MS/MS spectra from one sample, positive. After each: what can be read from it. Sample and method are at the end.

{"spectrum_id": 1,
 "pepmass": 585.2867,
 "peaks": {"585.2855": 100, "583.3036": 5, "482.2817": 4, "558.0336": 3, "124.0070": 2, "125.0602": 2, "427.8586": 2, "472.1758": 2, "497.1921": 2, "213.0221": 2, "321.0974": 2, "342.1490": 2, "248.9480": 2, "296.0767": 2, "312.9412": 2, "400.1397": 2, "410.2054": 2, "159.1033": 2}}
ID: Ion formula probably C24H50KO13+. This scan alone may not settle the call. RT = 2.9 min

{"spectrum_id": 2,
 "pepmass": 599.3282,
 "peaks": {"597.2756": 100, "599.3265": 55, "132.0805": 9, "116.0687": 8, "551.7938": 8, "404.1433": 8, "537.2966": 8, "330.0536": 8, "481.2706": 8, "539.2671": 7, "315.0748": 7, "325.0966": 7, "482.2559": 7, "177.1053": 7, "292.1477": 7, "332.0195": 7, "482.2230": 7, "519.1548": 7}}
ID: Ion formula probably C25H52NaO14+. This ion alone may not settle the call. RT = 2.9 min

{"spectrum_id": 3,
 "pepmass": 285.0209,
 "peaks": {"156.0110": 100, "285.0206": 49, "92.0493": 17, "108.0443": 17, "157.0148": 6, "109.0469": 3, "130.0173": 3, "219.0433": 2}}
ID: [M+H]+ of C10H9ClN4O2S, probably Sulfachloropyridazine, Nc1ccc(S(=O)(=O)Nc2ccc(Cl)nn2)cc1. Class: Benzene and substituted derivatives. Estimated probability 0.90. RT = 2.7 min.
Ranked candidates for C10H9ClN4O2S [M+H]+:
Sulfachloropyridazine, Nc1ccc(S(=O)(=O)Nc2ccc(Cl)nn2)cc1: 90%
Sulfaclozine, Nc1ccc(S(=O)(=O)Nc2cncc(Cl)n2)cc1: 4%
something else: 6%

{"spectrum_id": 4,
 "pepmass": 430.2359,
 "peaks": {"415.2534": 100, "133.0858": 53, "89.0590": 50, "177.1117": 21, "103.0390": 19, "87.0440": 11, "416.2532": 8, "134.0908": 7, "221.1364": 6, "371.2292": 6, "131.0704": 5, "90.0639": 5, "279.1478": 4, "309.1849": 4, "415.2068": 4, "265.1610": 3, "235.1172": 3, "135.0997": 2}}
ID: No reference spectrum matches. No formula scored well. Fragments with one fitting formula: 131.0704 C6H11O3+, 103.0390 C4H7O3+, 89.0590 C4H9O2+, 87.0440 C4H7O2+. Often a marker: 89.0590 (polyethylene glycol unit); isomers are possible. RT = 2.6 min

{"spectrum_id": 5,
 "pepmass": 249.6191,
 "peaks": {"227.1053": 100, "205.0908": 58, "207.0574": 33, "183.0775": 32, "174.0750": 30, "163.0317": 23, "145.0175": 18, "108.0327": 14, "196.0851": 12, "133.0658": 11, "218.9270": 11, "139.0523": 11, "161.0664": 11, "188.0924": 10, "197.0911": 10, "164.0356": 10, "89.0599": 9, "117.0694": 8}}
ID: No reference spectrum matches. No formula scored well. RT = 2.7 min

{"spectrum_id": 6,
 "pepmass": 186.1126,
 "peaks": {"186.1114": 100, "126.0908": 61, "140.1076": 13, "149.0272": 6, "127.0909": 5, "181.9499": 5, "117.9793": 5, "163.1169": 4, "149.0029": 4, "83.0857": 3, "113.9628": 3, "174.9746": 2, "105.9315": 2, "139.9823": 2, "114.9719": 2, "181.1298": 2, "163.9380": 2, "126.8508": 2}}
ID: Composition C9H16NO3+; not identified further. This scan alone may not settle the call. Estimated probability 0.90. RT = 2.6 min

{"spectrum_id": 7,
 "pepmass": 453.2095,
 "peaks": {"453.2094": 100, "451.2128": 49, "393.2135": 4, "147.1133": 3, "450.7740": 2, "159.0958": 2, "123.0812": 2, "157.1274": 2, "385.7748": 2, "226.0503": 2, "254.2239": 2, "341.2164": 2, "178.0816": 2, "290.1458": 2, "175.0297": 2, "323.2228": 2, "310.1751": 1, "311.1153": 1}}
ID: Ion formula probably C18H38KO10+. This ion alone may not settle the call. RT = 2.6 min

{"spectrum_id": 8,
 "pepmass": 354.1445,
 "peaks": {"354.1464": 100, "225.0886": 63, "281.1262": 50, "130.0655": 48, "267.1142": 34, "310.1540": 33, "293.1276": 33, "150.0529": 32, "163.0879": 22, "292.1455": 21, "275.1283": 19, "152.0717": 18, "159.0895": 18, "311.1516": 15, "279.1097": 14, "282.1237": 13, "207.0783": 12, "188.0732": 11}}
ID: Fragments: 310.1540 C18H20N3O2+, 293.1276 C18H17N2O2+, 292.1455 C18H18N3O+, 282.1237 C16H16N3O2+, 281.1262 C17H17N2O2+, 130.0655 C9H8N+. Ion formula probably C19H20N3O4+. Estimated probability 0.60. RT = 2.6 min.
Ranked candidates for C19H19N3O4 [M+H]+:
Cc1nc(C2CC2)oc1C(=O)NC(Cc1c[nH]c2ccccc12)C(=O)O: 14%
something else: 86%

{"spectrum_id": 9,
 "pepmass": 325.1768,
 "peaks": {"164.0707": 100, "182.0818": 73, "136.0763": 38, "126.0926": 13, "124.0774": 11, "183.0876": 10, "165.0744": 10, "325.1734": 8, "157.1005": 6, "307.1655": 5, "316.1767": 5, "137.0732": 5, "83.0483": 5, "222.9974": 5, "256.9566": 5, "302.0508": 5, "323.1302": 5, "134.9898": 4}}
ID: Ion formula probably C16H25N2O5+. This scan alone may not settle the call. Estimated probability 0.53. RT = 2.8 min

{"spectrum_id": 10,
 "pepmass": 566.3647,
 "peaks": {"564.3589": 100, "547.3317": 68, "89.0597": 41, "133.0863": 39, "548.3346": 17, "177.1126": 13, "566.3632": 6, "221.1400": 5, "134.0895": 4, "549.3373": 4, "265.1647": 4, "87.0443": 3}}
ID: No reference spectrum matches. No formula scored well. Fragments with one fitting formula: 133.0863 C6H13O3+, 89.0597 C4H9O2+. Often a marker: 133.0863 (polyethylene glycol unit), 89.0597 (polyethylene glycol unit); isomers are possible. RT = 2.9 min

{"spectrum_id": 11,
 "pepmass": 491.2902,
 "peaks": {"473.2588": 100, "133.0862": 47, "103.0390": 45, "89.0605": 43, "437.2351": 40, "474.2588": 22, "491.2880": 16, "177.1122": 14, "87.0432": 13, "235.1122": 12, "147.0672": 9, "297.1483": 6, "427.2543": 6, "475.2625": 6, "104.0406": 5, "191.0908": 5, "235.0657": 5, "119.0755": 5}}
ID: Ion formula probably C28H44O5P+. This spectrum alone may not be enough to confirm it. RT = 2.7 min

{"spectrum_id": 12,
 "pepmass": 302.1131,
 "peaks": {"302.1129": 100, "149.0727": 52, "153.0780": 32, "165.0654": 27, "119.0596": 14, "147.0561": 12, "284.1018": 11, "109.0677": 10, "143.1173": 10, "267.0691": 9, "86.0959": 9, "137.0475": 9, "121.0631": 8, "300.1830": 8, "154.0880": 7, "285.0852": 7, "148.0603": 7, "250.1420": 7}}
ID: Peaks explained: 165.0654 C8H9N2O2+, 119.0596 C7H7N2+. Ion formula probably C15H16N3O4+. RT = 2.8 min

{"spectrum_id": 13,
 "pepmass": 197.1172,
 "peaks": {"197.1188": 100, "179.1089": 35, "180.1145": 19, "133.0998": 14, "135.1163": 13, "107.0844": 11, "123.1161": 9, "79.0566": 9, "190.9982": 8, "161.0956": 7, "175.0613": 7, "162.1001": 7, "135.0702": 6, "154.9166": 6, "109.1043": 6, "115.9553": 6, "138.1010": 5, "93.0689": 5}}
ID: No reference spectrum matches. No formula scored well. Precursor loses 2 H2O to 161.0956, CH2O2 + H2O to 133.0998, C2H2O3 to 123.1161. Fragments with one fitting formula: 135.1163 C10H15+, 123.1161 C9H15+, 93.0689 C7H9+. RT = 2.9 min

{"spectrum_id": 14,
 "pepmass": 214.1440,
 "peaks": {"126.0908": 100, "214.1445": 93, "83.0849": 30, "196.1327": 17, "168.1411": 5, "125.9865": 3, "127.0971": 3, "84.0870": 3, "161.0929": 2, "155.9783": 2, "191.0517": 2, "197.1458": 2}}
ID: Ion C11H20NO3+, likely [M+H]+ of C11H19NO3; structure open. This scan alone may not settle the call. Estimated probability 0.91. RT = 2.7 min

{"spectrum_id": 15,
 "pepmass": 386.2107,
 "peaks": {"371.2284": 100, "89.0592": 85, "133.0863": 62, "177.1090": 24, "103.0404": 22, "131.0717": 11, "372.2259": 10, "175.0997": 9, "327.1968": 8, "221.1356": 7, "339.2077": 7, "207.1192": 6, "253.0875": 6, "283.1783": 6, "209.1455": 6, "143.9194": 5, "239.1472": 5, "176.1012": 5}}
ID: Likely magnesium adduct ion: MgC13H34N2O9+. This scan alone may not settle the call. Estimated probability 0.64. RT = 2.5 min

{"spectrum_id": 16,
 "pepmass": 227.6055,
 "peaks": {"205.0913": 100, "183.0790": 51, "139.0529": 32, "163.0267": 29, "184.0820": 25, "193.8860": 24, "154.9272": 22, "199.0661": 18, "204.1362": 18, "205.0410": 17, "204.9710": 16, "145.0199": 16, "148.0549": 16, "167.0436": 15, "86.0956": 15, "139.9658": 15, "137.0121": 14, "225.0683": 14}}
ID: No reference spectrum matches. No formula scored well. RT = 2.6 min

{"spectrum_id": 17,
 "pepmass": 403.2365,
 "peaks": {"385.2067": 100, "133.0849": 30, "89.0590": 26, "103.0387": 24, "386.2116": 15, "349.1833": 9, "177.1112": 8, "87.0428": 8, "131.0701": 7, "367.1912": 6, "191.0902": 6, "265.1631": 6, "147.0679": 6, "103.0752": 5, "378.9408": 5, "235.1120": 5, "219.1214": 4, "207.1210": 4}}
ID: Likely magnesium adduct ion: MgC14H36N4O6Na+. Estimated probability 0.73. RT = 2.5 min

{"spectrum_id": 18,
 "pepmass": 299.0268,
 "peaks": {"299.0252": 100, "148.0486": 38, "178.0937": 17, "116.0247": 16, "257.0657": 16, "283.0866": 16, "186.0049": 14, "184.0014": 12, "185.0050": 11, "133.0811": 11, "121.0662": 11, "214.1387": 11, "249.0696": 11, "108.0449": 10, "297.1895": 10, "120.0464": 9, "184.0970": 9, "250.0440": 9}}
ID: Ion formula probably C10H11N4O3S2+. This scan alone may not settle the call. RT = 2.7 min

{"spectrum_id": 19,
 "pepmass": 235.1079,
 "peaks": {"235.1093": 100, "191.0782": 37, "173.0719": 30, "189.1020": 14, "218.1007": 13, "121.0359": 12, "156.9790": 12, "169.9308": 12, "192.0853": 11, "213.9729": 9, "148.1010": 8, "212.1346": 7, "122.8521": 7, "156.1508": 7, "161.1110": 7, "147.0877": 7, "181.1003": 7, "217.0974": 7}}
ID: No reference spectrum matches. No formula scored well. Precursor loses H2O to 217.0974, CH2O2 to 189.1020. RT = 2.8 min

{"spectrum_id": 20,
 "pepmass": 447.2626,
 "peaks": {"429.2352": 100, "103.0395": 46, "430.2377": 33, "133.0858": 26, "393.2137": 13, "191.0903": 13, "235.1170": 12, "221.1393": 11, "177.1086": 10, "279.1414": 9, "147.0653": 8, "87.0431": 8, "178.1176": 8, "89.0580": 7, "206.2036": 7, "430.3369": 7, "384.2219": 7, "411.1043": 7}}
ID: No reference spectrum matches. No formula scored well. Fragments with one fitting formula: 103.0395 C4H7O3+, 87.0431 C4H7O2+. RT = 2.6 min

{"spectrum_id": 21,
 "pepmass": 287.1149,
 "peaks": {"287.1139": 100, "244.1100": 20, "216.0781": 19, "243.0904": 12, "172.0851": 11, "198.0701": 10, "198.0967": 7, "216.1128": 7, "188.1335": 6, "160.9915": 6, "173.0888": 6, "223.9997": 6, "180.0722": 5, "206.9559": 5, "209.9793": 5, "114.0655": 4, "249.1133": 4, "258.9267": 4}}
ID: Fragment formulas: 216.1128 C12H14N3O+, 114.0655 C4H8N3O+. Ion formula probably C14H15N4O3+. RT = 2.6 min

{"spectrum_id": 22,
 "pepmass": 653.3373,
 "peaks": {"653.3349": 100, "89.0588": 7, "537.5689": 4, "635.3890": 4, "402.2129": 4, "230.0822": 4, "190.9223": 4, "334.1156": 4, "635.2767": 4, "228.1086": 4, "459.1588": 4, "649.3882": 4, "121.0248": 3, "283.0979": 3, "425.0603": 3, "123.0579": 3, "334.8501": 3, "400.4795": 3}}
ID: Ion formula probably C28H54NaO15+. This ion alone may not settle the call. RT = 2.9 min

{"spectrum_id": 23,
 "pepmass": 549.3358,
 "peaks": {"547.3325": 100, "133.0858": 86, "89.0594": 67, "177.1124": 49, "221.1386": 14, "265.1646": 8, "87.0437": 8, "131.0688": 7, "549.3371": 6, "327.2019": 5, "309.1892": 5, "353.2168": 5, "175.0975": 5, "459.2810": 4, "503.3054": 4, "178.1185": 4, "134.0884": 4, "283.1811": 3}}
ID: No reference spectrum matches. No formula scored well. Fragments with one fitting formula: 133.0858 C6H13O3+, 89.0594 C4H9O2+, 87.0437 C4H7O2+. Often a marker: 133.0858 (polyethylene glycol unit), 89.0594 (polyethylene glycol unit); isomers are possible. RT = 2.9 min

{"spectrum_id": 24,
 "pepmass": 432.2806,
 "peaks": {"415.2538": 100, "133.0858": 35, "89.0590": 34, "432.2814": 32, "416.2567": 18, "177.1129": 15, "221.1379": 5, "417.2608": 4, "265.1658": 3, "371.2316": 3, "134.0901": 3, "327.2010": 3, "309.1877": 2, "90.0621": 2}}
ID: [M+NH4]+ of C18H38O10, probably Nonaethylene glycol, OCCOCCOCCOCCOCCOCCOCCOCCOCCO. Class: Organooxygen compounds. Estimated probability 0.87. RT = 2.6 min.
Ranked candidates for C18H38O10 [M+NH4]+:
Nonaethylene glycol, OCCOCCOCCOCCOCCOCCOCCOCCOCCO: 87%
something else: 13%

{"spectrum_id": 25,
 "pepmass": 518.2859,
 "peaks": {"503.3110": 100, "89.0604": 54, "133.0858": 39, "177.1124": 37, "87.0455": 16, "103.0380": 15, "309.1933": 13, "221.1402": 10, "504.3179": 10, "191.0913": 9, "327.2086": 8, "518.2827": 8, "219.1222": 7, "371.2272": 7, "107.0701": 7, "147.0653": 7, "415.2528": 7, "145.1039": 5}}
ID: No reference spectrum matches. No formula scored well. Fragments with one fitting formula: 107.0701 C4H11O3+, 103.0380 C4H7O3+, 89.0604 C4H9O2+. Often a marker: 89.0604 (polyethylene glycol unit); isomers are possible. RT = 2.8 min

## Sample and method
Organism: Homo sapiens
MS platform: maXis impact HD
This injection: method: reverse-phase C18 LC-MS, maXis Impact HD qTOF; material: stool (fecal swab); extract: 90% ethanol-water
Project: American Gut Phase 1 - Metabolomics
Accession: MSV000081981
